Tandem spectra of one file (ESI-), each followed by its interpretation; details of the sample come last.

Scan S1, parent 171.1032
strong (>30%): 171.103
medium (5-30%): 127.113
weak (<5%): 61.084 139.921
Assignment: Ion formula C9H15O3-; adduct and structure open. Eluted at 629 s. Collision energy 40.

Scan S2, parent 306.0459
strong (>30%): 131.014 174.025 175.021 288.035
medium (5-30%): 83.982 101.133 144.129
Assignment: Precursor loses H2O to 288.035. Ranked ion formulas (unconfirmed): C14H10ClFN3O2-, score 0.37; C13H10FN3O3P-, score 0.14. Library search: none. Eluted at 641 s. Collision energy 40.

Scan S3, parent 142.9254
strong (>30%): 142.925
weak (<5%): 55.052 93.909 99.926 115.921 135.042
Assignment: Ion formula probably C3BrN2-. This scan alone may not settle the call. Eluted at 629 s. Collision energy 40.

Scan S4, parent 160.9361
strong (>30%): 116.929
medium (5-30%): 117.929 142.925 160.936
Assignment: Likely inorganic or metal-containing ion. Estimated probability 0.80. Eluted at 633 s. Collision energy 40.

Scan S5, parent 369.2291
strong (>30%): 59.014 [C2H3O2-] 369.228 [precursor]
medium (5-30%): 73.075 135.011 192.788 235.976
Assignment: Ion formula probably C20H33O6-. Estimated probability 0.87. The spectrum may be mixed. Eluted at 627 s. Collision energy 40.
Ranked candidates for C19H32O4 [M+HCOO]-: 1-Acetoxy-2-hydroxy-16-heptadecyn-4-one, C#CCCCCCCCCCCCC(=O)CC(O)COC(C)=O, p=0.30 | other, p=0.70

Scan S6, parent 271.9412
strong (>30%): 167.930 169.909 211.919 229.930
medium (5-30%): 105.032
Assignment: Likely inorganic or metal-containing ion. Estimated probability 0.80. Eluted at 626 s. Collision energy 40.

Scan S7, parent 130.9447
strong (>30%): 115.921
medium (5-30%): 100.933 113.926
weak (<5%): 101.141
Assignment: Likely inorganic or metal-containing ion. Estimated probability 0.80. Eluted at 637 s. Collision energy 40.

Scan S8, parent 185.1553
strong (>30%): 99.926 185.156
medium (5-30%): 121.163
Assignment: Ion formula C11H21O2-; adduct and structure open. This scan alone may not settle the call. Eluted at 636 s. Collision energy 40.

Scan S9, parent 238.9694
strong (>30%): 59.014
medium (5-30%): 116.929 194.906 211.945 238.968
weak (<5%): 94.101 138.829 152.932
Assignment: Ranked ion formulas (unconfirmed): C6H7O6S2-, score 0.35. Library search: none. Eluted at 631 s. Collision energy 40.

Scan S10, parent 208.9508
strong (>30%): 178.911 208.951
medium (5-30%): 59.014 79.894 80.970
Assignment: Likely inorganic or metal-containing ion. Estimated probability 0.80. The spectrum may be mixed. Eluted at 637 s. Collision energy 40.

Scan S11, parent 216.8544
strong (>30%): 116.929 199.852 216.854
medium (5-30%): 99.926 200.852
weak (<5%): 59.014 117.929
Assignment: Likely inorganic or metal-containing ion. Estimated probability 0.80. Eluted at 637 s. Collision energy 40.

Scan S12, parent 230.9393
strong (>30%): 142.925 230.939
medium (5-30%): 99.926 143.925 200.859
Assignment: Likely inorganic or metal-containing ion. Estimated probability 0.80. The spectrum may be mixed. Eluted at 622 s. Collision energy 40.

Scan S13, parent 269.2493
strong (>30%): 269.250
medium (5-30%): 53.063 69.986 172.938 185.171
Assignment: Ion formula C17H33O2-; adduct and structure open. Eluted at 636 s. Collision energy 40.

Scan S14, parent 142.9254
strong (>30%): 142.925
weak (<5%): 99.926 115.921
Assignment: Ion formula probably C3BrN2-. Eluted at 639 s. Collision energy 40.

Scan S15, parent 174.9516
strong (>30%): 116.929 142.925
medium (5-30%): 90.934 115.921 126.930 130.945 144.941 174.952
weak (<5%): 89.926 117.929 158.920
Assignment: Likely inorganic or metal-containing ion. Estimated probability 0.80. Eluted at 637 s. Collision energy 40.

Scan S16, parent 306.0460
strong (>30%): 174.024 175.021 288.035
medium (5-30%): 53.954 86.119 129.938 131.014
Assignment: Precursor loses H2O to 288.035. Ranked ion formulas (unconfirmed): C14H10ClFN3O2-, score 0.36. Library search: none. Eluted at 630 s. Collision energy 40.

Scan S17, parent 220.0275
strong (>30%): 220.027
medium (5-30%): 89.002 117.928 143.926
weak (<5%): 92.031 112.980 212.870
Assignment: Likely inorganic or metal-containing ion. Estimated probability 0.80. Eluted at 627 s. Collision energy 40.

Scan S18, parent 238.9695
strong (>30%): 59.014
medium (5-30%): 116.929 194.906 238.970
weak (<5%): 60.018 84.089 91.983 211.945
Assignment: Ranked ion formulas (unconfirmed): C9H4ClN2O2S-, score 0.23; C6H7O6S2-, score 0.12. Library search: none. Eluted at 621 s. Collision energy 40.

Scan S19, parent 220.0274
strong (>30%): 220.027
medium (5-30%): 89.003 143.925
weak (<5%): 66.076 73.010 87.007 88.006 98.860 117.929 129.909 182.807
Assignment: Likely inorganic or metal-containing ion. This scan alone may not settle the call. Estimated probability 0.78. Eluted at 637 s. Collision energy 40.

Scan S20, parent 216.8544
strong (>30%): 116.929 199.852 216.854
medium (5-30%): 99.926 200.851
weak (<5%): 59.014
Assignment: Likely inorganic or metal-containing ion. Estimated probability 0.80. Eluted at 626 s. Collision energy 40.

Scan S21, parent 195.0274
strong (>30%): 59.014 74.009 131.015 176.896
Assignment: Likely inorganic or metal-containing ion. This scan alone may not settle the call. Estimated probability 0.78. Eluted at 642 s. Collision energy 40.

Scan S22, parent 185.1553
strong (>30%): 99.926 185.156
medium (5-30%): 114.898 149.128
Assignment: Ion formula C11H21O2-; adduct and structure open. The spectrum may be mixed. Eluted at 622 s. Collision energy 40.

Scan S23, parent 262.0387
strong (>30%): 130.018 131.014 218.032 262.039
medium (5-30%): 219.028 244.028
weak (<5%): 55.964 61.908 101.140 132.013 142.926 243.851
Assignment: Likely metal adduct ion. Estimated probability 0.60. Eluted at 634 s. Collision energy 40.

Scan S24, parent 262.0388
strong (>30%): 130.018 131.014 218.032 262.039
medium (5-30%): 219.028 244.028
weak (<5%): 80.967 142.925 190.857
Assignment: Likely metal adduct ion. Estimated probability 0.60. Eluted at 624 s. Collision energy 40.

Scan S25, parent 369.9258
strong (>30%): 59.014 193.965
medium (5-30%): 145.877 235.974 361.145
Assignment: Likely inorganic or metal-containing ion. This scan alone may not settle the call. Estimated probability 0.78. The spectrum may be mixed. Eluted at 642 s. Collision energy 40.

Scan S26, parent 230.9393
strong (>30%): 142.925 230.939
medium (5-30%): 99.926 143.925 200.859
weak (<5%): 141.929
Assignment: Likely inorganic or metal-containing ion. Estimated probability 0.80. Eluted at 643 s. Collision energy 40.

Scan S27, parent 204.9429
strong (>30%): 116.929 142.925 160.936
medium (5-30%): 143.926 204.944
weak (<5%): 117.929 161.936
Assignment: Likely inorganic or metal-containing ion. Estimated probability 0.80. Eluted at 640 s. Collision energy 40.

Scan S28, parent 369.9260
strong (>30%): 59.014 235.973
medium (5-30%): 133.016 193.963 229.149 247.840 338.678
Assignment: Likely inorganic or metal-containing ion. Estimated probability 0.80. Eluted at 622 s. Collision energy 40.

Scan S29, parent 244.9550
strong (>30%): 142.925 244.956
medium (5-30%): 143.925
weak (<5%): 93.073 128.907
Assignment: Likely inorganic or metal-containing ion. Estimated probability 0.65. Eluted at 622 s. Collision energy 40.

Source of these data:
Source: Mus musculus
Mass spectrometer: Thermo Q Exactive HF hybrid Orbitrap
This injection: genotype: Shank3b knockout; material: anterior cingulate cortex; chromatography: Reversed phase; Thermo Hypersil GOLD aQ (100 x 2.1mm,1.9um); sample source: Anterior Cingulate Cortex
Data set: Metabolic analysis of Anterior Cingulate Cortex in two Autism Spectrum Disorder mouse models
